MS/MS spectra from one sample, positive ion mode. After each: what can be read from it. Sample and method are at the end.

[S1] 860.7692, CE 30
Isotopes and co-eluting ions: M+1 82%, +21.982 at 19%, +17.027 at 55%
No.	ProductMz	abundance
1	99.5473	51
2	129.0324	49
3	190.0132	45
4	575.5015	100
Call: Likely formula C54H98O6 ([M+NH4]+, ion C54H102NO6+). Likely class: Glycerolipids. Confidence 0.82. Retention time: 1551 s.
Peaks: 575.5015: C37H67O4+; 129.0324: C9H5O+

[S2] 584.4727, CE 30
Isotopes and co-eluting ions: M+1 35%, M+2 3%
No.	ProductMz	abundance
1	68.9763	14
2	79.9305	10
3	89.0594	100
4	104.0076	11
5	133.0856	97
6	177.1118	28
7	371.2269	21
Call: [M+NH4]+ of C30H62O9; a weak lead is CCCCCCCCCCCCCCOCCOCCOCCOCCOCCOCCOCCOCCO or something close to it. Likely class: Organooxygen compounds. Confidence 0.60. Retention time: 1552 s.
Peaks: 371.2269: C16H35O9+; 177.1118: C8H17O4+; 133.0856: C6H13O3+; 89.0594: C4H9O2+
Ranked candidates for C30H62O9 [M+NH4]+: CCCCCCCCCCCCCCOCCOCCOCCOCCOCCOCCOCCOCCO, p=60%; none of these, p=40%

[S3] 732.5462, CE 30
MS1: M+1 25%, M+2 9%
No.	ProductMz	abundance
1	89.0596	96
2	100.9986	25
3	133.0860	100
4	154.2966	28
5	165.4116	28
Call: Likely formula C36H74O13 ([M+NH4]+, ion C36H78NO13+). Confidence 0.71. Retention time: 1553 s.
Peaks: 133.0860: C6H13O3+; 89.0596: C4H9O2+
Ranked candidates for C36H74O13 [M+NH4]+: CCCCCCCCCCCCOCCOCCOCCOCCOCCOCCOCCOCCOCCOCCOCCOCCO, p=27%; none of these, p=73%

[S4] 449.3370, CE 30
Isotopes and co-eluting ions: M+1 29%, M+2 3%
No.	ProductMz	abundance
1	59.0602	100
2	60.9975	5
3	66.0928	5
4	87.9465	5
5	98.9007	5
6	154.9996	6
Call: Tentative composition C26H45N2O4+. A better scan would help confirm this. Confidence 0.88. Retention time: 1554 s.
Peaks: 59.0602: C2H7N2+

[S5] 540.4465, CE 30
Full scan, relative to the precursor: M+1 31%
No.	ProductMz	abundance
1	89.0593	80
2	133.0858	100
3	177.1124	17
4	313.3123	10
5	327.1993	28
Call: [M+NH4]+ of C28H58O8; a weak lead is CCCCCCCCCCCCCCOCCOCCOCCOCCOCCOCCOCCO or something close to it. Likely class: Organooxygen compounds. Confidence 0.60. Retention time: 1558 s.
Ranked candidates for C28H58O8 [M+NH4]+: CCCCCCCCCCCCCCOCCOCCOCCOCCOCCOCCOCCO, p=60%; none of these, p=40%

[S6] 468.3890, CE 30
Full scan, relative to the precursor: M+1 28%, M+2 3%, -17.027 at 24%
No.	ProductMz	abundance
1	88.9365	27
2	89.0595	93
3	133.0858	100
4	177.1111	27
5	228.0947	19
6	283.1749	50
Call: Likely formula C24H50O7 ([M+NH4]+, ion C24H54NO7+). Likely class: Organooxygen compounds. Confidence 0.88. Retention time: 1559 s.
Peaks: 283.1749: C12H27O7+ (loss of C12H27N)
Ranked candidates for C24H50O7 [M+NH4]+: Hexaethylene glycol monododecyl ether, CCCCCCCCCCCCOCCOCCOCCOCCOCCOCCO, p=15%; CCCCCCCCCCC(C)OCCOCCOCCOCCOCCOCCO (in silico), p=5%; CCCCCCCC(CCCC)OCCOCCOCCOCCOCCOCCO, p=4%; none of these, p=76%

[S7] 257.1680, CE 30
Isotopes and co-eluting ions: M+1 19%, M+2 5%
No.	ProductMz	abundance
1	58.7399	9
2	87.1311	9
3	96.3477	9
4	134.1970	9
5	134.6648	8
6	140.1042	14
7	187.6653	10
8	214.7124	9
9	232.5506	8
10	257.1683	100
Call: Tentative composition C13H25N2OS+. A better scan would help confirm this. Retention time: 1559 s.

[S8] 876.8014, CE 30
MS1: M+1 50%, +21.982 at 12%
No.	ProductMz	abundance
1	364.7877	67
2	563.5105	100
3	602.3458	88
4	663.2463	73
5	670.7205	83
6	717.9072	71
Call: Tentative composition C55H106NO6+. Some main peaks are unassigned, so the spectrum may be mixed. Retention time: 1559 s.

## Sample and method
Sample origin: Caenorhabditis elegans
Mass spectrometer: Thermo Orbitrap ID-X Tribrid
Medium: NGM plates with OP50, 51 mM NaCl
Genotype: wild type
Time: day 1 adult
Material: whole worms (day 1 adults)
Method: positive mode lipidomics, C18
Run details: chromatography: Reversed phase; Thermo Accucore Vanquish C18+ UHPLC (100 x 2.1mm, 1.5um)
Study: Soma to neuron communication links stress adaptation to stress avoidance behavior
